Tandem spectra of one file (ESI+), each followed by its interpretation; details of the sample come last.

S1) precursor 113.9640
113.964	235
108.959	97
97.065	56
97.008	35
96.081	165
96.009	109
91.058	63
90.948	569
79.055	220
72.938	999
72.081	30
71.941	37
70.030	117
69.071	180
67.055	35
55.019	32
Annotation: Reads as iron adduct ion (FeC2H4NO+). (p = 0.97) The spectrum may be mixed. Retention 6.6 min. Collision energy 55.

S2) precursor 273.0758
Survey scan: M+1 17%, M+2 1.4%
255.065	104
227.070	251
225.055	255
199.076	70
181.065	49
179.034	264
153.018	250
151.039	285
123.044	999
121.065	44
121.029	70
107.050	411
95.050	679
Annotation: Tentatively BIDD:ER0071, O=C1c2c(O)cc(O)cc2OCC1c1ccc(O)cc1 (C15H12O5, [M+H]+). Class: Isoflavonoids. (p = 0.51). Retention 6.6 min. Collision energy 55.
Peak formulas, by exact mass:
  m/z 95.050 C6H7O+
  m/z 107.050 C7H7O+
  m/z 121.029 C7H5O2+
  m/z 121.065 C8H9O+
  m/z 123.044 C7H7O2+
  m/z 151.039 C8H7O3+
  m/z 153.018 C7H5O4+
  m/z 179.034 C9H7O4+ (C6H6O lost)
  m/z 181.065 C13H9O+ (C2H4O4 lost)
  m/z 199.076 C13H11O2+ (C2H2O3 lost)
  m/z 225.055 C14H9O3+ (CH4O2 lost)
Possible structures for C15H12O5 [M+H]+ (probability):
  BIDD:ER0071, O=C1c2c(O)cc(O)cc2OCC1c1ccc(O)cc1 (0.51)
  6-Hydroxydihydrodaidzein, O=C1c2cc(O)c(O)cc2OCC1c1ccc(O)cc1 (0.18)
  8-Hydroxydihydrodaidzein, O=C1c2ccc(O)c(O)c2OCC1c1ccc(O)cc1 (0.05)
  7,8-dihydroxy-3-(4-hydroxyphenyl)-3,4-dihydrochromen-2-one, O=C1Oc2c(ccc(O)c2O)CC1c1ccc(O)cc1 (0.04)
  something else (0.22)

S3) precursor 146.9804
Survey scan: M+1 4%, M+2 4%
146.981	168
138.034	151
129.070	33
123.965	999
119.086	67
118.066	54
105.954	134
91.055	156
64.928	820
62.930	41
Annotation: Likely inorganic or metal-containing ion. (p = 0.80). Retention 6.6 min. Collision energy 55.

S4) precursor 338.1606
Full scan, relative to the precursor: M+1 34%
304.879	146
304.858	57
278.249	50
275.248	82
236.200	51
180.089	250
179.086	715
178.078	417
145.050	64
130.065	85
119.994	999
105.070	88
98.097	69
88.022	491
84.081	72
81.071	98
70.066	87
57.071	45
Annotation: Ranked ion formulas (unconfirmed): C18H28NOS2+ (score 0.51, explains 67%). If right, neutral C18H27NOS2, [M+H]+. If C18H28NOS2+: fragments: 179.086 C14H11+, 130.065 C9H8N+, 119.994 C3H6NS2+, 105.070 C8H9+, 98.097 C6H12N+, 88.022 C3H6NS+, 84.081 C5H10N+, 81.071 C6H9+, 70.066 C4H8N+, 57.071 C4H9+. Retention 6.6 min. Collision energy 55.

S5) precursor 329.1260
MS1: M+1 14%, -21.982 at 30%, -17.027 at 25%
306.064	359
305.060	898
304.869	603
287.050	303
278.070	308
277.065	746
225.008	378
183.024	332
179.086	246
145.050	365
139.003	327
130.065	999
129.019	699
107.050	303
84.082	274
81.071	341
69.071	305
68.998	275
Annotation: Fragments with one fitting formula: 130.065 C9H8N+, 107.050 C7H7O+, 84.082 C5H10N+, 81.071 C6H9+, 69.071 C5H9+. Possible markers: 130.065 (indole methylene), 84.082 (lysine or pipecolate immonium). Retention 6.7 min. Collision energy 55.

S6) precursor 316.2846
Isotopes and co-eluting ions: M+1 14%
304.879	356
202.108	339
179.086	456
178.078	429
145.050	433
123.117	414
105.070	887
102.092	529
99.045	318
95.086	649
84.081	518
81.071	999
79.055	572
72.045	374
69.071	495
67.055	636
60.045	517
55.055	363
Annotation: Tentative composition C18H38NO3+. (p = 0.86). Retention 6.7 min. Collision energy 55.
Peak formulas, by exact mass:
  m/z 55.055 C4H7+
  m/z 60.045 C2H6NO+
  m/z 67.055 C5H7+
  m/z 69.071 C5H9+
  m/z 72.045 C3H6NO+
  m/z 79.055 C6H7+
  m/z 81.071 C6H9+
  m/z 84.081 C5H10N+
  m/z 95.086 C7H11+
  m/z 99.045 C5H7O2+
  m/z 102.092 C5H12NO+
  m/z 105.070 C8H9+
  m/z 123.117 C9H15+

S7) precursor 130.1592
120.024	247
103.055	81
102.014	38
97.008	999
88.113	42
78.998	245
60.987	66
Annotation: Tentative composition C8H20N+. Some main peaks are unassigned, so the spectrum may be mixed. The spectrum may be mixed. Retention 6.7 min. Collision energy 55.

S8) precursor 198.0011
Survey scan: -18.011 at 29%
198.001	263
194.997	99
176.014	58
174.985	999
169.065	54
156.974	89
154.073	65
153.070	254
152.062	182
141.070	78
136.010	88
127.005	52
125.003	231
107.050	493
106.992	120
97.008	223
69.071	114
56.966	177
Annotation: No confident match or formula. Retention 6.7 min. Collision energy 55.

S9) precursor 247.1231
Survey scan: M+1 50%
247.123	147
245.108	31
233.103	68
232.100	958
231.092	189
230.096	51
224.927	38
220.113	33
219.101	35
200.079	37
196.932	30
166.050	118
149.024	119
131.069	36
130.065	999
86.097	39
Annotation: Unknown. Retention 6.7 min. Collision energy 55.

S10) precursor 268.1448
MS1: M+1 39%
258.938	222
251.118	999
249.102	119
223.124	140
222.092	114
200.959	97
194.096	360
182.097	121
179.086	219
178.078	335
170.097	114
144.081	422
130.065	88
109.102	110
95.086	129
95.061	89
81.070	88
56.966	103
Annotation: Likely formula C16H17N3O ([M+H]+, ion C16H18N3O+). (p = 0.71). Retention 6.7 min. Collision energy 55.
Peak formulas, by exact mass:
  m/z 81.070 C6H9+
  m/z 95.061 C5H7N2+
  m/z 95.086 C7H11+
  m/z 109.102 C8H13+
  m/z 130.065 C9H8N+
  m/z 144.081 C10H10N+
  m/z 170.097 C12H12N+ (C4H6N2O lost)
  m/z 178.078 C14H10+•
  m/z 179.086 C14H11+ (C2H7N3O lost)
  m/z 182.097 C13H12N+ (C3H6N2O lost)
  m/z 222.092 C15H12NO+ (CH6N2 lost)
  m/z 223.124 C15H15N2+ (CH3NO lost)
  m/z 251.118 C16H15N2O+ (NH3 lost)
Possible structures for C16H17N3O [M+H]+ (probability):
  NC(=O)C1=CN2CCc3c([nH]c4ccccc34)C2CC1 (in silico) (0.05)
  CN1CC(C(N)=O)=CC2c3cccc4[nH]cc(c34)CC21 (0.05)
  something else (0.90)

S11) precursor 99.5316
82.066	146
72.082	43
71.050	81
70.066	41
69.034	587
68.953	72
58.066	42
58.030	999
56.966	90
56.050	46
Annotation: Unassigned. The spectrum may be mixed. Retention 6.7 min. Collision energy 55.

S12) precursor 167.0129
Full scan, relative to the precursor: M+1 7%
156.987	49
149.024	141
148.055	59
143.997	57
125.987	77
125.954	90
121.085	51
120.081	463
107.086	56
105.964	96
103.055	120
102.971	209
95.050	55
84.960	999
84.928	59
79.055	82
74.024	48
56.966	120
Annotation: Unassigned. Retention 6.7 min. Collision energy 55.

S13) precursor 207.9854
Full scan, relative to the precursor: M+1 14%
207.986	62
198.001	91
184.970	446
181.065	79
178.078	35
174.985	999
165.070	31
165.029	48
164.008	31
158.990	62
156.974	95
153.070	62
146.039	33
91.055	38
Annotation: Likely inorganic or metal-containing ion. (p = 0.80). Retention 6.7 min. Collision energy 55.

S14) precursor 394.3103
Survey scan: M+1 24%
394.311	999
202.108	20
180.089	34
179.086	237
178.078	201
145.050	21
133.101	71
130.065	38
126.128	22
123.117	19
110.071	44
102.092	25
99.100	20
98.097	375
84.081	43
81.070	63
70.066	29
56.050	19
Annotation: Likely formula C27H39NO ([M+H]+, ion C27H40NO+). (p = 0.78). Retention 6.8 min. Collision energy 55.
Peak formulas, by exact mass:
  m/z 56.050 C3H6N+
  m/z 70.066 C4H8N+
  m/z 81.070 C6H9+
  m/z 84.081 C5H10N+
  m/z 98.097 C6H12N+
  m/z 102.092 C5H12NO+
  m/z 123.117 C9H15+
  m/z 126.128 C8H16N+
  m/z 130.065 C9H8N+
  m/z 133.101 C10H13+
  m/z 178.078 C14H10+•
  m/z 179.086 C14H11+
  m/z 394.311 precursor

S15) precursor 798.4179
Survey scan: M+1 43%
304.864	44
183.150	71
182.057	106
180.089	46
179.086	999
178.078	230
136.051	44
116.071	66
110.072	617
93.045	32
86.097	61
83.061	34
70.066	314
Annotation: Fragments with one fitting formula: 116.071 C5H10NO2+, 110.072 C5H8N3+, 86.097 C5H12N+, 70.066 C4H8N+. Possible markers: 110.072 (histidine immonium), 70.066 (proline immonium). Retention 6.8 min. Collision energy 55.

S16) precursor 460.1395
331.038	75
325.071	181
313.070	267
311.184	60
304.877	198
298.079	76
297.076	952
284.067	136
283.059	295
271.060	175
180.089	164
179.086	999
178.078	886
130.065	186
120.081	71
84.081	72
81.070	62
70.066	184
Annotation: Tentative composition C26H22NO7+. (p = 0.51). Retention 6.8 min. Collision energy 55.
Peak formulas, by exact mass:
  m/z 70.066 C4H8N+
  m/z 81.070 C6H9+
  m/z 84.081 C5H10N+
  m/z 120.081 C8H10N+
  m/z 130.065 C9H8N+
  m/z 178.078 C14H10+•
  m/z 179.086 C14H11+
  m/z 271.060 C15H11O5+
  m/z 325.071 C18H13O6+

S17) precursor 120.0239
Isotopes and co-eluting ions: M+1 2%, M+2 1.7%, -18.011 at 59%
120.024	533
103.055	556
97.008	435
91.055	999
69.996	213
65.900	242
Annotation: Not annotated. Retention 6.8 min. Collision energy 55.

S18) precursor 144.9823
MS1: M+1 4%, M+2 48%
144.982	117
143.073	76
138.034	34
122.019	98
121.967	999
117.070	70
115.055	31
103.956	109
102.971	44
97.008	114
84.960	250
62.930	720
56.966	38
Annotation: Likely inorganic or metal-containing ion. (p = 0.80). Retention 6.8 min. Collision energy 55.

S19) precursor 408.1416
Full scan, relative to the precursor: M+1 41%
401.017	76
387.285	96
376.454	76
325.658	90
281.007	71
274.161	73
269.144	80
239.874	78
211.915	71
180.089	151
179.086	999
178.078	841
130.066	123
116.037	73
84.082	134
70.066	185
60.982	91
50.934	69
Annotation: Fragments with one fitting formula: 130.066 C9H8N+, 84.082 C5H10N+, 70.066 C4H8N+. Possible markers: 70.066 (proline immonium). Retention 6.8 min. Collision energy 55.

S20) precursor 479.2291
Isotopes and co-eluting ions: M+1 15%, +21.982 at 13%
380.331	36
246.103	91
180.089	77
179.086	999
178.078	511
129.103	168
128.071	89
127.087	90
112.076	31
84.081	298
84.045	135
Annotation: Tentative composition C26H31N4O5+. (p = 0.51). Retention 6.8 min. Collision energy 55.
Peak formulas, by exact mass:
  m/z 84.045 C4H6NO+
  m/z 84.081 C5H10N+
  m/z 127.087 C6H11N2O+
  m/z 128.071 C6H10NO2+
  m/z 129.103 C6H13N2O+
  m/z 178.078 C14H10+•
  m/z 179.086 C14H11+
  m/z 246.103 C16H12N3+

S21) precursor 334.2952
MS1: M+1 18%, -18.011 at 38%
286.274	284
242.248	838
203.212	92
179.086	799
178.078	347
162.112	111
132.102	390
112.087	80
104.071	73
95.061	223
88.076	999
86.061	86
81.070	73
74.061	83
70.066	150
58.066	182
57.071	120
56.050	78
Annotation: Ion formula C18H40NO4+; adduct and structure open. Retention 6.8 min. Collision energy 55.

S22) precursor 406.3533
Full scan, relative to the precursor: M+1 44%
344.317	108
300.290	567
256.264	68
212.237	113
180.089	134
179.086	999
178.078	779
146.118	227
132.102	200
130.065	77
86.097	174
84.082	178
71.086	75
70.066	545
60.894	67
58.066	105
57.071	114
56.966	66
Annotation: Tentative composition C22H48NO5+. Retention 6.8 min. Collision energy 55.

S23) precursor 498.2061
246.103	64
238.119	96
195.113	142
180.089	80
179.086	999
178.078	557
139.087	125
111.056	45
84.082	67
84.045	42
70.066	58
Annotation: Fragments with one fitting formula: 139.087 C7H11N2O+, 84.082 C5H10N+, 70.066 C4H8N+. Retention 6.8 min. Collision energy 55.

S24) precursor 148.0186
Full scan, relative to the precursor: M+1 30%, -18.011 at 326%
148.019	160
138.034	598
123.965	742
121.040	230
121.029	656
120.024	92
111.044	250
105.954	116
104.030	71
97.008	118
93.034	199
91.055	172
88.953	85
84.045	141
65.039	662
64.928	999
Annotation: Fragments with one fitting formula: 84.045 C4H6NO+, 65.039 C5H5+. Retention 6.8 min. Collision energy 55.

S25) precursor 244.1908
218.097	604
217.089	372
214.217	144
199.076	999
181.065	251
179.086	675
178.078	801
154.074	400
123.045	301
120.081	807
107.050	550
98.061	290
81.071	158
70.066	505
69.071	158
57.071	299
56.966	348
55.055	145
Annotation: Tentative composition C13H26NO3+. This ion alone may not settle the call. Some main peaks are unassigned, so the spectrum may be mixed. The spectrum may be mixed. Retention 6.8 min. Collision energy 55.

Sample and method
Organism or sample type: Bacteroides fragilis
MS platform: Thermo Q-Exactive HF
Sample: treatment: 13C-labelled inulin tracer; time: 24 h; material: microbial cells; method: Fmoc-derivatization-LC-HRMS; strain: ATCC 25285
Title: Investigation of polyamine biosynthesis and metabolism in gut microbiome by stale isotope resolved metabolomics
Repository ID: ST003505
